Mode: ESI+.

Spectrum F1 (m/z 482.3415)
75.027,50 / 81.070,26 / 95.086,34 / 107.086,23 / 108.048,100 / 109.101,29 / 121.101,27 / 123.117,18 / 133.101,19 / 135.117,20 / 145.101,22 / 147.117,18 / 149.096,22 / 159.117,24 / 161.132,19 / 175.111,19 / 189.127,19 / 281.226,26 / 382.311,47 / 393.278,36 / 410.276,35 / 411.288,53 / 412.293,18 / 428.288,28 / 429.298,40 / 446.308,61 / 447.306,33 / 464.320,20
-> Mass differences fit H2O + NH3 to 447.306. By mass alone: 161.132 C12H17+, 159.117 C12H15+, 147.117 C11H15+, 145.101 C11H13+, 135.117 C10H15+, 133.101 C10H13+, 123.117 C9H15+, 109.101 C8H13+, 107.086 C8H11+, 95.086 C7H11+, 81.070 C6H9+. Retention time: 4.3 min.

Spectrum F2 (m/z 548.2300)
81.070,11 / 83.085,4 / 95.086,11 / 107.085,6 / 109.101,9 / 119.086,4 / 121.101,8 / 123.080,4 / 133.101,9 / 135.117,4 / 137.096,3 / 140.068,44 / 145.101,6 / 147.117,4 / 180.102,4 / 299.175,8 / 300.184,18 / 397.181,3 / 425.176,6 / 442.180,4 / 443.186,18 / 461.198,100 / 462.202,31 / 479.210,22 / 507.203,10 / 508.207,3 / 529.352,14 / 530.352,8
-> By mass alone: 145.101 C11H13+, 133.101 C10H13+, 109.101 C8H13+, 107.085 C8H11+, 95.086 C7H11+, 81.070 C6H9+. Retention time: 4.3 min.

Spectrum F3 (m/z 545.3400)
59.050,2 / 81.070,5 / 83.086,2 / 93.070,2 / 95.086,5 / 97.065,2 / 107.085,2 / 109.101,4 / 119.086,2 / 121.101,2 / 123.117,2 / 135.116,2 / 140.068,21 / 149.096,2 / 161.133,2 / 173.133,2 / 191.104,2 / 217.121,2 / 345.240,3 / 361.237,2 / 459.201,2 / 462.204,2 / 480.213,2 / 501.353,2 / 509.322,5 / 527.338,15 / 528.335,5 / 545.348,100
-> Mass differences fit 2 H2O to 509.322. By mass alone: 173.133 C13H17+, 161.133 C12H17+, 135.116 C10H15+, 123.117 C9H15+, 119.086 C9H11+, 109.101 C8H13+, 107.085 C8H11+, 95.086 C7H11+, 93.070 C7H9+, 83.086 C6H11+, 81.070 C6H9+, 59.050 C3H7O+. Retention time: 4.3 min.

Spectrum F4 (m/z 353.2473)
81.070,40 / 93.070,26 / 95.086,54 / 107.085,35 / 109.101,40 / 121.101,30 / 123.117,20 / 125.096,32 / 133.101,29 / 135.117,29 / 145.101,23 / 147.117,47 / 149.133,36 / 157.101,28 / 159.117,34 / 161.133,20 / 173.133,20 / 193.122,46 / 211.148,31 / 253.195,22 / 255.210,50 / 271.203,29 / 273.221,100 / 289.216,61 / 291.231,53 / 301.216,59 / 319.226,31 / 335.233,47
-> Ion formula C24H33O2+; adduct and structure open. A better scan would help confirm this. (p = 0.95). Retention time: 4.2 min.
Peak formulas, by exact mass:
301.216 C20H29O2+ loss of C4H4
289.216 C19H29O2+ loss of C5H4
273.221 C19H29O+ loss of C5H4O
255.210 C19H27+ loss of C5H6O2
253.195 C19H25+
211.148 C16H19+
193.122 C12H17O2+
173.133 C13H17+
161.133 C12H17+
159.117 C12H15+
157.101 C12H13+
149.133 C11H17+
147.117 C11H15+
145.101 C11H13+
135.117 C10H15+
133.101 C10H13+
125.096 C8H13O+
123.117 C9H15+
109.101 C8H13+
107.085 C8H11+
95.086 C7H11+
93.070 C7H9+
81.070 C6H9+

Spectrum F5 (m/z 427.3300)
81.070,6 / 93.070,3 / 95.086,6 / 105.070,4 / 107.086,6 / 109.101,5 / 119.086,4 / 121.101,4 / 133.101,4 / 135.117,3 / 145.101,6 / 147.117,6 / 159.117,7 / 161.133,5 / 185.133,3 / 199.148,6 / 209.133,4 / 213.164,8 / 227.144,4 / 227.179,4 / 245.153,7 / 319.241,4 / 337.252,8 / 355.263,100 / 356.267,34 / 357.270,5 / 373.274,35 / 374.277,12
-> By mass alone: 159.117 C12H15+, 147.117 C11H15+, 145.101 C11H13+, 107.086 C8H11+, 95.086 C7H11+, 81.070 C6H9+. Retention time: 4.3 min.

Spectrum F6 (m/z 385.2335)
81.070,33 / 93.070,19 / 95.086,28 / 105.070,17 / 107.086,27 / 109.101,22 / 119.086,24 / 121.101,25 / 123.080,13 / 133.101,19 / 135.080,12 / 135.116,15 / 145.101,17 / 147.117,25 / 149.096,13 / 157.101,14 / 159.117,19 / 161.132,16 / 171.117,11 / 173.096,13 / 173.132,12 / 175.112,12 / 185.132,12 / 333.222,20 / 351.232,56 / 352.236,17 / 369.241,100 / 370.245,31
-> By mass alone: 173.132 C13H17+, 171.117 C13H15+, 161.132 C12H17+, 159.117 C12H15+, 157.101 C12H13+, 147.117 C11H15+, 145.101 C11H13+, 135.116 C10H15+, 133.101 C10H13+, 119.086 C9H11+, 109.101 C8H13+, 107.086 C8H11+, 105.070 C8H9+, 95.086 C7H11+, 93.070 C7H9+, 81.070 C6H9+. Retention time: 4.3 min.

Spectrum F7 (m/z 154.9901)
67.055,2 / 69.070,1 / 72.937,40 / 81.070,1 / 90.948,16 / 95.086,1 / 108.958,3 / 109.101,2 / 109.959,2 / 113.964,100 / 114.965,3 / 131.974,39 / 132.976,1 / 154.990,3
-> Likely inorganic or metal-containing ion. (p = 0.80). Retention time: 4.3 min.

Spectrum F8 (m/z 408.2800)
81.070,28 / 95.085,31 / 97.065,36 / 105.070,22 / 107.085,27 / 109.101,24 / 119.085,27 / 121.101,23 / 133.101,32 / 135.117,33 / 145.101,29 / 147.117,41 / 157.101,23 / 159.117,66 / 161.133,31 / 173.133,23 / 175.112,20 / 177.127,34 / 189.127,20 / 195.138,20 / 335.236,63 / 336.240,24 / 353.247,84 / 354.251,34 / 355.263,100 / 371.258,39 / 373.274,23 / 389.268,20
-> By mass alone: 173.133 C13H17+, 161.133 C12H17+, 159.117 C12H15+, 157.101 C12H13+, 147.117 C11H15+, 145.101 C11H13+, 135.117 C10H15+, 133.101 C10H13+, 119.085 C9H11+, 109.101 C8H13+, 107.085 C8H11+, 105.070 C8H9+, 95.085 C7H11+, 81.070 C6H9+. Retention time: 4.2 min.

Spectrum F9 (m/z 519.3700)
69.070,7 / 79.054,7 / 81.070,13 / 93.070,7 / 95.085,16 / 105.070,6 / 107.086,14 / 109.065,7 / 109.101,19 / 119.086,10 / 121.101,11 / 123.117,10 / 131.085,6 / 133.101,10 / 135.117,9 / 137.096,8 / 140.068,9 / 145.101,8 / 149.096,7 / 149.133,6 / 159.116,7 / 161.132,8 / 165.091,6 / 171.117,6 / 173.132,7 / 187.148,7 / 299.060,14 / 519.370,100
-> By mass alone: 173.132 C13H17+, 171.117 C13H15+, 161.132 C12H17+, 159.116 C12H15+, 149.133 C11H17+, 145.101 C11H13+, 135.117 C10H15+, 133.101 C10H13+, 131.085 C10H11+, 123.117 C9H15+, 119.086 C9H11+, 109.101 C8H13+, 107.086 C8H11+, 105.070 C8H9+, 95.085 C7H11+, 93.070 C7H9+, 81.070 C6H9+, 79.054 C6H7+, 69.070 C5H9+. Retention time: 4.2 min.

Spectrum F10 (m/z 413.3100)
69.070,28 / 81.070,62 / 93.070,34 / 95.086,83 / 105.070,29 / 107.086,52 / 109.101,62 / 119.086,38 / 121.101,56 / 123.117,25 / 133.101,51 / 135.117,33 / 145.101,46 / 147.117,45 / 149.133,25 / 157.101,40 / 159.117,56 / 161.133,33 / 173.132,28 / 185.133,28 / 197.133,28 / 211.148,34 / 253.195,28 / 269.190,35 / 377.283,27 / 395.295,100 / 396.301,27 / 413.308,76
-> By mass alone: 173.132 C13H17+, 161.133 C12H17+, 159.117 C12H15+, 157.101 C12H13+, 149.133 C11H17+, 147.117 C11H15+, 145.101 C11H13+, 135.117 C10H15+, 133.101 C10H13+, 123.117 C9H15+, 119.086 C9H11+, 109.101 C8H13+, 107.086 C8H11+, 105.070 C8H9+, 95.086 C7H11+, 93.070 C7H9+, 81.070 C6H9+, 69.070 C5H9+. Retention time: 4.2 min.

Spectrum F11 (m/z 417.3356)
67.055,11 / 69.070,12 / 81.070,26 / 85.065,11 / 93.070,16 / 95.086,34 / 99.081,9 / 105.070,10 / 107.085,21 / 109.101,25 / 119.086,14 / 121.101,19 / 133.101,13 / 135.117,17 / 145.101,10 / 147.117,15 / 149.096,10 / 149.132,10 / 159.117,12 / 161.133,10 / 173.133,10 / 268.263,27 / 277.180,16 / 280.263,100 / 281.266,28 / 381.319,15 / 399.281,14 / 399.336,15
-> C27H45O3+; most likely C27H44O3 as [M+H]+. No structure assigned. (p = 0.75). Retention time: 4.2 min.
Possible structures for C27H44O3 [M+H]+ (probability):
Secalciferol, C=C1CCC(O)CC1=CC=C1CCCC2(C)C1CCC2C(C)CCC(O)C(C)(C)O (0.11)
C=C1CCC(O)CC1=CC=C1CCCC2(C)C1CCC2C(C)CCCC(C)(O)CO (0.07)
Calcitriol, C=C1C(=CC=C2CCCC3(C)C2CCC3C(C)CCCC(C)(C)O)CC(O)CC1O (0.06)
Tacalcitol, C=C1C(=CC=C2CCCC3(C)C2CCC3C(C)CCC(O)C(C)C)CC(O)CC1O (0.03)
none of these (0.73)
Peak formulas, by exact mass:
277.180 C17H25O3+
173.133 C13H17+
161.133 C12H17+
159.117 C12H15+
149.132 C11H17+
149.096 C10H13O+
147.117 C11H15+
145.101 C11H13+
135.117 C10H15+
133.101 C10H13+
119.086 C9H11+
109.101 C8H13+
107.085 C8H11+
105.070 C8H9+
99.081 C6H11O+
95.086 C7H11+
93.070 C7H9+
85.065 C5H9O+
81.070 C6H9+
69.070 C5H9+
67.055 C5H7+

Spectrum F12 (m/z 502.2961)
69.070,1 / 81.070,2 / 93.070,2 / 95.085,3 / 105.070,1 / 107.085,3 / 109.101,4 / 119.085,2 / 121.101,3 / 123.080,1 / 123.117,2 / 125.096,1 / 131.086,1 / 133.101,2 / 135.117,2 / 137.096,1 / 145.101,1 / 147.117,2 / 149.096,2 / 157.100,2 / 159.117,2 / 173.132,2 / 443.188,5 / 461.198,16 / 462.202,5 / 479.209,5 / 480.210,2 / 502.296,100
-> Ion formula C27H45NNaO4S+; adduct and structure open. Another ion of the same compound would help confirm this. Retention time: 4.2 min.

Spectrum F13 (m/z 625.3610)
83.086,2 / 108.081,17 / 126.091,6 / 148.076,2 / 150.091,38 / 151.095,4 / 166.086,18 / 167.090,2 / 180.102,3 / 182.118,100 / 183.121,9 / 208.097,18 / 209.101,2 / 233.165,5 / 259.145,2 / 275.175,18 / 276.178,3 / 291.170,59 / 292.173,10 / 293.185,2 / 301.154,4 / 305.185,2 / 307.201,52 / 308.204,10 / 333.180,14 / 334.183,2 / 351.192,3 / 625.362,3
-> Tentative composition C34H49N4O7+. (p = 0.69). Retention time: 4.3 min.
Peak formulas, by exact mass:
625.362 C34H49N4O7+ (precursor)
333.180 C18H25N2O4+
307.201 C17H27N2O3+
301.154 C17H21N2O3+
291.170 C16H23N2O3+
275.175 C16H23N2O2+
233.165 C14H21N2O+
208.097 C11H14NO3+
182.118 C10H16NO2+
166.086 C9H12NO2+
150.091 C9H12NO+
126.091 C7H12NO+
108.081 C7H10N+

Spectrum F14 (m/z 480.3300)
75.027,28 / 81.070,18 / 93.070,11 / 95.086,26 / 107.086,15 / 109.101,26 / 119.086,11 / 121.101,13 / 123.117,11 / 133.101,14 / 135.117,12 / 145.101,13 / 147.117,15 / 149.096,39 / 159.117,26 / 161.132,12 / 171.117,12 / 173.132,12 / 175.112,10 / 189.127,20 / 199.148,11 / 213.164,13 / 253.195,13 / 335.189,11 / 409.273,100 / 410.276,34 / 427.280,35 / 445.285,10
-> C27H46NO6+; most likely C27H42O6 as [M+NH4]+. No structure assigned. A better scan would help confirm this. (p = 0.83). Retention time: 4.3 min.
Peak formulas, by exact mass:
409.273 C27H37O3+ loss of H9NO3
253.195 C19H25+
213.164 C16H21+
199.148 C15H19+
189.127 C13H17O+
175.112 C12H15O+
173.132 C13H17+
171.117 C13H15+
161.132 C12H17+
159.117 C12H15+
149.096 C10H13O+
147.117 C11H15+
145.101 C11H13+
135.117 C10H15+
133.101 C10H13+
123.117 C9H15+
119.086 C9H11+
109.101 C8H13+
107.086 C8H11+
95.086 C7H11+
93.070 C7H9+
81.070 C6H9+

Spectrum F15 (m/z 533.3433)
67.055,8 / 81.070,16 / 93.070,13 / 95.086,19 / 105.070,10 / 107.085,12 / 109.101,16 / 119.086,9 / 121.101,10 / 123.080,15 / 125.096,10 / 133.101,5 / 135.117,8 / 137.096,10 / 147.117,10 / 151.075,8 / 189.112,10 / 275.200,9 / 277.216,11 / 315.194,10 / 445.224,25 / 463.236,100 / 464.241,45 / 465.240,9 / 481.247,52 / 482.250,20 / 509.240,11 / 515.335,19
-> Mass differences fit H2O to 515.335. By mass alone: 147.117 C11H15+, 135.117 C10H15+, 133.101 C10H13+, 119.086 C9H11+, 109.101 C8H13+, 107.085 C8H11+, 105.070 C8H9+, 95.086 C7H11+, 93.070 C7H9+, 81.070 C6H9+, 67.055 C5H7+. Retention time: 4.3 min.

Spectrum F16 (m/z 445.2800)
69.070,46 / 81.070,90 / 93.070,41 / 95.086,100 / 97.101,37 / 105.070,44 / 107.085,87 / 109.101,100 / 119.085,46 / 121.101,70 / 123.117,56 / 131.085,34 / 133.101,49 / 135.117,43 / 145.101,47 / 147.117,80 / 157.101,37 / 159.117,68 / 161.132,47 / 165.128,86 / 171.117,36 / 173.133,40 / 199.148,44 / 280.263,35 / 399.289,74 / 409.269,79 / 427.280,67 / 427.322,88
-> By mass alone: 173.133 C13H17+, 171.117 C13H15+, 161.132 C12H17+, 159.117 C12H15+, 157.101 C12H13+, 147.117 C11H15+, 145.101 C11H13+, 135.117 C10H15+, 133.101 C10H13+, 131.085 C10H11+, 123.117 C9H15+, 119.085 C9H11+, 109.101 C8H13+, 107.085 C8H11+, 105.070 C8H9+, 97.101 C7H13+, 95.086 C7H11+, 93.070 C7H9+, 81.070 C6H9+, 69.070 C5H9+. Candidate ion formulas, none certain: C23H41O8+ 0.27. Retention time: 4.3 min.

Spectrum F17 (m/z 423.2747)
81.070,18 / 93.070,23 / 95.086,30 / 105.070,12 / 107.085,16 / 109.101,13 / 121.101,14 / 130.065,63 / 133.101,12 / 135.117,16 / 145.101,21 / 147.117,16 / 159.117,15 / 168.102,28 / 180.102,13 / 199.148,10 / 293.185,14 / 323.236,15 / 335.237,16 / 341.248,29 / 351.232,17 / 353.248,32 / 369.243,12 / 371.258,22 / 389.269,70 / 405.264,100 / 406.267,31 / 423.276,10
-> C24H39O6+; most likely C24H38O6 as [M+H]+. No structure assigned. A better scan would help confirm this. (p = 0.88). Retention time: 4.2 min.
Peak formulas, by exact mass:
423.276 C24H39O6+ (precursor)
405.264 C24H37O5+ loss of H2O
369.243 C24H33O3+ loss of 3 H2O
351.232 C24H31O2+ loss of H8O4
341.248 C23H33O2+ loss of CH6O4
323.236 C23H31O+
199.148 C15H19+
159.117 C12H15+
147.117 C11H15+
145.101 C11H13+
135.117 C10H15+
133.101 C10H13+
109.101 C8H13+
107.085 C8H11+
105.070 C8H9+
95.086 C7H11+
93.070 C7H9+
81.070 C6H9+

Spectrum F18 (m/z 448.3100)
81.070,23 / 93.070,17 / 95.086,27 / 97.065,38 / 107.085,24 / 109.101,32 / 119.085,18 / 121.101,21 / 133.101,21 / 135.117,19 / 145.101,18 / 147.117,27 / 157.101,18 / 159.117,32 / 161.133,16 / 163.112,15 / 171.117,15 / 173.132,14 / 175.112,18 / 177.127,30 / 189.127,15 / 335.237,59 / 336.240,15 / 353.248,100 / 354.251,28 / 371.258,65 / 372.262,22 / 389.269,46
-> By mass alone: 173.132 C13H17+, 171.117 C13H15+, 161.133 C12H17+, 159.117 C12H15+, 157.101 C12H13+, 147.117 C11H15+, 145.101 C11H13+, 135.117 C10H15+, 133.101 C10H13+, 119.085 C9H11+, 109.101 C8H13+, 107.085 C8H11+, 95.086 C7H11+, 93.070 C7H9+, 81.070 C6H9+. Retention time: 4.2 min.

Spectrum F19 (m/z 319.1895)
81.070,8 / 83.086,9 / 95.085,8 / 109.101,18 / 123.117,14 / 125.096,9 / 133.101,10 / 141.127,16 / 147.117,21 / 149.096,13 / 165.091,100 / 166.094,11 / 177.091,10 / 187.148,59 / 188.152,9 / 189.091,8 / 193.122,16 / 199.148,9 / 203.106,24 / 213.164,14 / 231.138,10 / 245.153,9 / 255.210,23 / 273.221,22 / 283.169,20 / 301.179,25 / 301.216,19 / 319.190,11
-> Tentative composition C19H27O4+. (p = 0.82). Retention time: 4.3 min.
Peak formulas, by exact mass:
319.190 C19H27O4+ (precursor)
301.179 C19H25O3+ loss of H2O
283.169 C19H23O2+ loss of 2 H2O
245.153 C16H21O2+ loss of C3H6O2
231.138 C15H19O2+ loss of C4H8O2
213.164 C16H21+
203.106 C13H15O2+
199.148 C15H19+
193.122 C12H17O2+
189.091 C12H13O2+
187.148 C14H19+
177.091 C11H13O2+
165.091 C10H13O2+
149.096 C10H13O+
147.117 C11H15+
141.127 C9H17O+
133.101 C10H13+
125.096 C8H13O+
123.117 C9H15+
109.101 C8H13+
95.085 C7H11+
83.086 C6H11+
81.070 C6H9+

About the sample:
Sample origin: Rattus norvegicus
Acquired on: Q Exactive
Preparation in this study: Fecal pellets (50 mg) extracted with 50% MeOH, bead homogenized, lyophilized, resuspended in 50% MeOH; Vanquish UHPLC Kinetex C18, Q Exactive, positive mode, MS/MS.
Material: feces
Project: ONR RatStudy
